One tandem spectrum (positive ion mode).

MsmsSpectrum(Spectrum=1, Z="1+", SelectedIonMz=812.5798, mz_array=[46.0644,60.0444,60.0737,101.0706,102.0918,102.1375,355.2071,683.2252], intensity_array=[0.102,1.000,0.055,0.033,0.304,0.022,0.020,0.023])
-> By mass alone: 102.0918 C5H12NO+, 60.0444 C2H6NO+, 46.0644 C2H8N+. No confident formula. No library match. Retention 497 s.

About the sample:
Species: Thapsia garganica
Preparation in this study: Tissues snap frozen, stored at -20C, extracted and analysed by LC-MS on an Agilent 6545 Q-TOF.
Data set: Thapsia Chemical Defense
Accession: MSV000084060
